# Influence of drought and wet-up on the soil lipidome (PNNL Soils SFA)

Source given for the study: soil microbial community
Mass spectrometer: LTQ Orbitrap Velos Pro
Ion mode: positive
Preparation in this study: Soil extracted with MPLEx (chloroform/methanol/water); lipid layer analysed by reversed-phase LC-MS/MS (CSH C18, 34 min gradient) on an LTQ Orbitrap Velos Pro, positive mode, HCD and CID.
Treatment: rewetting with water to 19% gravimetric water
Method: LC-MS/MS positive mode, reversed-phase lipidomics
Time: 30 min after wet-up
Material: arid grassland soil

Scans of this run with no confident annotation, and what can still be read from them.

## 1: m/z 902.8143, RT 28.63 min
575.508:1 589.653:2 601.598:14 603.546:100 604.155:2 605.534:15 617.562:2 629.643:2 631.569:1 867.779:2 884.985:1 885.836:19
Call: Ion formula C57H108NO6+; adduct and structure open.

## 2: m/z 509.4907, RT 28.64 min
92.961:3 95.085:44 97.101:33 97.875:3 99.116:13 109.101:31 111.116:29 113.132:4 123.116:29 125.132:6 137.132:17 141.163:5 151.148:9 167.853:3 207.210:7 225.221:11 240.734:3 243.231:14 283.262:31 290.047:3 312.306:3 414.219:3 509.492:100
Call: Ion formula probably C33H65O3+.
Annotated peaks: 509.492 C33H65O3+ (precursor); 283.262 C18H35O2+; 243.231 C15H31O2+; 225.221 C15H29O+; 207.210 C15H27+; 151.148 C11H19+; 141.163 C10H21+; 137.132 C10H17+; 125.132 C9H17+; 123.116 C9H15+; 113.132 C8H17+; 111.116 C8H15+; 109.101 C8H13+; 99.116 C7H15+; 97.101 C7H13+; 95.085 C7H11+

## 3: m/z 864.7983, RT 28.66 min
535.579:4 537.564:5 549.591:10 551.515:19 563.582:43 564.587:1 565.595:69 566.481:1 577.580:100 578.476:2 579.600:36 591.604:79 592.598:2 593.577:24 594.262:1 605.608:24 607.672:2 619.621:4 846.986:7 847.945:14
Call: Ion formula probably C54H106NO6+.

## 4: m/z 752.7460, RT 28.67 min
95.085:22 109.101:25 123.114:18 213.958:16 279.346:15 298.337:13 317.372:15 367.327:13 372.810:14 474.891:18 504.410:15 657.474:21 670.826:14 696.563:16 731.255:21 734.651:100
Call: Ion formula probably C48H98NO4+.

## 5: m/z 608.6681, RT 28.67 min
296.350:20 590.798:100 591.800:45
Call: Reads as inorganic or metal-containing ion.

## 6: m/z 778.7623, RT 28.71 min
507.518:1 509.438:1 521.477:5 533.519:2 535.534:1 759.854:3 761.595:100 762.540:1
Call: Ion formula probably C50H100NO4+. A better scan would help confirm this. Some main peaks are unassigned, so the spectrum may be mixed.

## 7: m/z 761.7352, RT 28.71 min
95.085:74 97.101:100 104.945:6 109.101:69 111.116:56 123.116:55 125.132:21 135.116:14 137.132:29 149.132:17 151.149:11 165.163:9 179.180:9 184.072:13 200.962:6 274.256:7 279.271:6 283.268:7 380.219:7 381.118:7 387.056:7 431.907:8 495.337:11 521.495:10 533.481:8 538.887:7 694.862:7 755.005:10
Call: Ion formula probably C50H97O4+.
Annotated peaks: 165.163 C12H21+; 149.132 C11H17+; 137.132 C10H17+; 135.116 C10H15+; 125.132 C9H17+; 123.116 C9H15+; 111.116 C8H15+; 109.101 C8H13+; 97.101 C7H13+; 95.085 C7H11+

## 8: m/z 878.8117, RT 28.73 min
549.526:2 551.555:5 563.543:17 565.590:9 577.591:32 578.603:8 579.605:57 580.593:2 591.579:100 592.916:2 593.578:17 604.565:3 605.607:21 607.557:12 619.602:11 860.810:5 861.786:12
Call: Ion formula probably C55H108NO6+.

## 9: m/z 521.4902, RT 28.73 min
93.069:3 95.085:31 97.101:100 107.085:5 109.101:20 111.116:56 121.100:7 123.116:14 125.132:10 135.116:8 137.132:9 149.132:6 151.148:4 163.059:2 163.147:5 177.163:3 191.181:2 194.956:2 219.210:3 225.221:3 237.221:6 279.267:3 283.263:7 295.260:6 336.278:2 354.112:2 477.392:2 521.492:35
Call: Candidate ion formulas, none certain: C34H65O3+ (score 0.86, explains 96%). Assuming C34H65O3+: fragment formulas: 283.263 C18H35O2+, 237.221 C16H29O+, 163.147 C12H19+, 151.148 C11H19+, 149.132 C11H17+, 137.132 C10H17+, 135.116 C10H15+, 125.132 C9H17+, 123.116 C9H15+, 121.100 C9H13+, 111.116 C8H15+, 109.101 C8H13+, 107.085 C8H11+, 97.101 C7H13+, 95.085 C7H11+. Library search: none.

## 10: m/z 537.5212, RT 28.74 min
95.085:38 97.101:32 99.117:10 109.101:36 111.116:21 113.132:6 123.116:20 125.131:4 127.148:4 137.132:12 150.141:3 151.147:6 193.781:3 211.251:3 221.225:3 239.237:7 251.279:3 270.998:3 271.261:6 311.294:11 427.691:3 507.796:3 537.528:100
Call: Candidate ion formulas, none certain: C35H69O3+ (score 0.81, explains 83%). If right, neutral C35H68O3, [M+H]+. Assuming C35H69O3+: assigned ions: 311.294 C20H39O2+, 271.261 C17H35O2+, 239.237 C16H31O+, 221.225 C16H29+, 151.147 C11H19+, 137.132 C10H17+, 127.148 C9H19+, 123.116 C9H15+, 113.132 C8H17+, 111.116 C8H15+, 109.101 C8H13+, 99.117 C7H15+, 97.101 C7H13+, 95.085 C7H11+. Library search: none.

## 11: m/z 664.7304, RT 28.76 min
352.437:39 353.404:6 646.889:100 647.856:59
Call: Reads as inorganic or metal-containing ion.

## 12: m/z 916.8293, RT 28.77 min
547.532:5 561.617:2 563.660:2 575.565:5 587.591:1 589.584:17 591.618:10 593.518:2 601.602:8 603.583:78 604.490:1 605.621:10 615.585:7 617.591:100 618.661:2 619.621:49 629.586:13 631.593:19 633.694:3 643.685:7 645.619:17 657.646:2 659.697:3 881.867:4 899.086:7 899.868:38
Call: Ion formula probably C58H110NO6+.

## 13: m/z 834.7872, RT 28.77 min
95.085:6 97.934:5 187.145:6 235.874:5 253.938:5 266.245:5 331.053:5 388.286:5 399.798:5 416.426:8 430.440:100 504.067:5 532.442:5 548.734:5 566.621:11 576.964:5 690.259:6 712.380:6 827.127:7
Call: Ion formula probably C53H104NO5+.
Annotated peaks: 566.621 C38H80NO+; 430.440 C30H56N+; 416.426 C29H54N+; 95.085 C7H11+

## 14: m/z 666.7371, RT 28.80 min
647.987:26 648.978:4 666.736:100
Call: Reads as inorganic or metal-containing ion. A better scan would help confirm this.

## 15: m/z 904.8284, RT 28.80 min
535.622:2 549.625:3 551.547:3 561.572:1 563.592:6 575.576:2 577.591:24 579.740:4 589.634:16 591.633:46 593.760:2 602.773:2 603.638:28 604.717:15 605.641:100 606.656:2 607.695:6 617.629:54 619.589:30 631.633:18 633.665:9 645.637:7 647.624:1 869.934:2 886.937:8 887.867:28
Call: Ion formula probably C57H110NO6+.

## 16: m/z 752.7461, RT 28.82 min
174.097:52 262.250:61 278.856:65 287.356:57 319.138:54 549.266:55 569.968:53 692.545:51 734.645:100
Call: Ion formula probably C48H98NO4+. A better scan would help confirm this.

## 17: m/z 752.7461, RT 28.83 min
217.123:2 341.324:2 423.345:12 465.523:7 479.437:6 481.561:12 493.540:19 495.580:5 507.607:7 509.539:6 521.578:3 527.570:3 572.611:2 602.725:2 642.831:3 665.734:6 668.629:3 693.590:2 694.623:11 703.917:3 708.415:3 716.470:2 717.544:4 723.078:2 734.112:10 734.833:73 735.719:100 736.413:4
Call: Ion formula probably C48H98NO4+.

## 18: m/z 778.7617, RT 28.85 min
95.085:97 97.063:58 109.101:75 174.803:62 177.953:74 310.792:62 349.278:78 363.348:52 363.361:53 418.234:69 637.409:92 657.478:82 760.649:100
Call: Ion formula probably C50H100NO4+.

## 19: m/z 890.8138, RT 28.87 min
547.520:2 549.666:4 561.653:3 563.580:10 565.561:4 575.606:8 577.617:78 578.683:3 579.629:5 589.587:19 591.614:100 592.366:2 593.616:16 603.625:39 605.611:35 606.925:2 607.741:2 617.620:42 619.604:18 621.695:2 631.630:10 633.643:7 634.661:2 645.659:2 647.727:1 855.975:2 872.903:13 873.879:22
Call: Ion formula probably C56H108NO6+.
